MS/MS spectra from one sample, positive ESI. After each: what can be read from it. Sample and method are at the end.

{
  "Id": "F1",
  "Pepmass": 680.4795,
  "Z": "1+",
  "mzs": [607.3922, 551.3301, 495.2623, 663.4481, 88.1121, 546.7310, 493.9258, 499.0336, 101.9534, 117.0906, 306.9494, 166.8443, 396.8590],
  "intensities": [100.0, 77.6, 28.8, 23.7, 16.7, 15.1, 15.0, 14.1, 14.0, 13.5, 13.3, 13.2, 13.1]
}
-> Tentative composition C42H67NO4P+. This ion alone may not settle the call.
Peak formulas, by exact mass: 607.3922: C38H56O4P+; 551.3301: C34H48O4P+

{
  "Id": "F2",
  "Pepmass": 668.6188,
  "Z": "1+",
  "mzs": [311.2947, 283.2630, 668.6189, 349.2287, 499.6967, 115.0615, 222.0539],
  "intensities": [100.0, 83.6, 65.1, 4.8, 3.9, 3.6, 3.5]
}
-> Tentative composition C41H82NO5+.
Peak formulas, by exact mass: 668.6189: C41H82NO5+ precursor; 311.2947: C20H39O2+; 283.2630: C18H35O2+

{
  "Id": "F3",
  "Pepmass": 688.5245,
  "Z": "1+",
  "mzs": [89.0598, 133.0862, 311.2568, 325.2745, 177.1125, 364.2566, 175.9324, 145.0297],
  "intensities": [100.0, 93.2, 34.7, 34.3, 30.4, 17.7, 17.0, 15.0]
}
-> Fragments with one fitting formula: 133.0862 C6H13O3+, 89.0598 C4H9O2+. Often a marker: 133.0862 (polyethylene glycol unit), 89.0598 (polyethylene glycol unit); isomers are possible.

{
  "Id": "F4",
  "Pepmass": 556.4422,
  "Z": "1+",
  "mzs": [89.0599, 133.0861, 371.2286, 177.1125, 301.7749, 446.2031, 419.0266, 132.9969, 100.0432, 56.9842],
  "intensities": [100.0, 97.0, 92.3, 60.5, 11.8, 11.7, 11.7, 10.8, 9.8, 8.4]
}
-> [M+NH4]+ of C28H58O9; probably Octaethylene glycol monododecyl ether, CCCCCCCCCCCCOCCOCCOCCOCCOCCOCCOCCOCCO or a near isomer. Class: Organooxygen compounds.
Candidates for C28H58O9 [M+NH4]+, with the chance of each: Octaethylene glycol monododecyl ether, CCCCCCCCCCCCOCCOCCOCCOCCOCCOCCOCCOCCO (74%); something else (26%)
Peak formulas, by exact mass: 371.2286: C16H35O9+; 177.1125: C8H17O4+; 133.0861: C6H13O3+; 89.0599: C4H9O2+

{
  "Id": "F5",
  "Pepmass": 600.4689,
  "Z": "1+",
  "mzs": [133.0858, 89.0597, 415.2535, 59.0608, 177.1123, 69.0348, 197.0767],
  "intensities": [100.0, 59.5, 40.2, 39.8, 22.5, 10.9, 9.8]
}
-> [M+NH4]+ of C30H62O10; probably Polidocanol, CCCCCCCCCCCCOCCOCCOCCOCCOCCOCCOCCOCCOCCO or a near isomer.
Candidates for C30H62O10 [M+NH4]+, with the chance of each: Polidocanol, CCCCCCCCCCCCOCCOCCOCCOCCOCCOCCOCCOCCOCCO (70%); something else (30%)
Peak formulas, by exact mass: 415.2535: C18H39O10+; 177.1123: C8H17O4+; 133.0858: C6H13O3+; 89.0597: C4H9O2+

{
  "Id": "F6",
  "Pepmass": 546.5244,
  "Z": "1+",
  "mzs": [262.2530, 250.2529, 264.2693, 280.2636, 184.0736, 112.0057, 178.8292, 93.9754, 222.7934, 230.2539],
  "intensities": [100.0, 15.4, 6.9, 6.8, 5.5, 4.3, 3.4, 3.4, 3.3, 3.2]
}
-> A weak lead: Cer 36:2;O2, C36H69NO3, [M+H-H2O]+.
Peak formulas, by exact mass: 280.2636: C18H34NO+; 264.2693: C18H34N+; 262.2530: C18H32N+; 250.2529: C17H32N+

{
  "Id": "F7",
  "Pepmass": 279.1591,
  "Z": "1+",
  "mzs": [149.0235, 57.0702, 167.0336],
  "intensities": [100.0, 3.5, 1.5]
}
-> C16H23O4+; most likely C16H22O4 as [M+H]+. No structure assigned.
Candidates for C16H22O4 [M+H]+, with the chance of each: Diisobutyl phthalate, CC(C)COC(=O)c1ccccc1C(=O)OCC(C)C (30%); Dibutyl phthalate, CCCCOC(=O)c1ccccc1C(=O)OCCCC (12%); Octyl hydrogen phthalate, CCCCCCCCOC(=O)c1ccccc1C(=O)O (11%); something else (47%)
Peak formulas, by exact mass: 149.0235: C8H5O3+

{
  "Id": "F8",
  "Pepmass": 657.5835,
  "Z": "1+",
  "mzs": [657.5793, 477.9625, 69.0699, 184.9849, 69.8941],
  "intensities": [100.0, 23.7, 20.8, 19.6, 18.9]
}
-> Likely inorganic or metal-containing ion.

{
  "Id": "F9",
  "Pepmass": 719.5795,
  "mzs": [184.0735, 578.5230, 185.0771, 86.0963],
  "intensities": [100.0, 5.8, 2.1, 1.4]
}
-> [M+H]+ of PC O-32:1, C40H80NO7P. What was isolated is the M+1 isotope of that ion.

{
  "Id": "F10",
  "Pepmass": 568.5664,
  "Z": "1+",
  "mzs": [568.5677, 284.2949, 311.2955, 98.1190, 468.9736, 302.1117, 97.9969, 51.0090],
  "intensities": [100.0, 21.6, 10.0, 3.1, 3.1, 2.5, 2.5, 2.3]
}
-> A weak lead: Cer 36:0;O2, C36H73NO3, [M+H]+.
Peak formulas, by exact mass: 568.5677: C36H74NO3+ precursor; 311.2955: C20H39O2+; 284.2949: C18H38NO+

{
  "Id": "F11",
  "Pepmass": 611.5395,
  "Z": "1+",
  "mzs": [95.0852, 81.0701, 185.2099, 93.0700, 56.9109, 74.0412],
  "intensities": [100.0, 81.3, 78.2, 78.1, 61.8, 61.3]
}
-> Tentative composition C41H71O3+.
Peak formulas, by exact mass: 95.0852: C7H11+; 93.0700: C7H9+; 81.0701: C6H9+

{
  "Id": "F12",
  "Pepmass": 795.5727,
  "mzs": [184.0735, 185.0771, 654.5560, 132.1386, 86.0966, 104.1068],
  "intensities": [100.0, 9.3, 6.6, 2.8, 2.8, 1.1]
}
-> The ion is C45H81NO8P+. What was isolated is the M+1 isotope of that ion.

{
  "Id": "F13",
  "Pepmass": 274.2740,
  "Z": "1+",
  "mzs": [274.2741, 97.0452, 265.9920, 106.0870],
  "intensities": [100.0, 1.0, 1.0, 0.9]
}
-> The ion is C16H36NO2+.

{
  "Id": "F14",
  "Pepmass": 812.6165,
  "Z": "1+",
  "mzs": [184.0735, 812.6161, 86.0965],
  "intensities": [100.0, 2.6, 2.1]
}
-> C46H87NO8P+; most likely C46H86NO8P as [M+H]+. No structure assigned.
Peak formulas, by exact mass: 812.6161: C46H87NO8P+ precursor; 184.0735: C5H15NO4P+

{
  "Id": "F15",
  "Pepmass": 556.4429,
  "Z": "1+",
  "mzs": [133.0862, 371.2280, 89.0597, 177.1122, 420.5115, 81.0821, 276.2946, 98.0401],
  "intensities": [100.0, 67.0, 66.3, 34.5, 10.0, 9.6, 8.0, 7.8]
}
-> [M+NH4]+ of C28H58O9; probably Octaethylene glycol monododecyl ether, CCCCCCCCCCCCOCCOCCOCCOCCOCCOCCOCCOCCO or a near isomer.
Candidates for C28H58O9 [M+NH4]+, with the chance of each: Octaethylene glycol monododecyl ether, CCCCCCCCCCCCOCCOCCOCCOCCOCCOCCOCCOCCO (75%); something else (25%)
Peak formulas, by exact mass: 371.2280: C16H35O9+; 177.1122: C8H17O4+; 133.0862: C6H13O3+; 89.0597: C4H9O2+

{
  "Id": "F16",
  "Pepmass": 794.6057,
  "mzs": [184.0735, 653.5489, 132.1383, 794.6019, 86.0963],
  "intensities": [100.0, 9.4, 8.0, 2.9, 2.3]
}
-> C46H85NO7P+; most likely C46H84NO7P as [M+H]+. No structure assigned.
Peak formulas, by exact mass: 794.6019: C46H85NO7P+ precursor; 184.0735: C5H15NO4P+; 132.1383: C7H18NO+

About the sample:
Organism: Homo sapiens
Acquired on: Thermo Q Exactive Orbitrap
Run details: extract: butanol-methanol (1:1); strain: LNCaP AI; material: LNCaP AI cells; method: positive polarity, reversed-phase C18; chromatography: Reversed phase; Acquity CSH C18 (100 x 2.1mm, 1.7um)
Data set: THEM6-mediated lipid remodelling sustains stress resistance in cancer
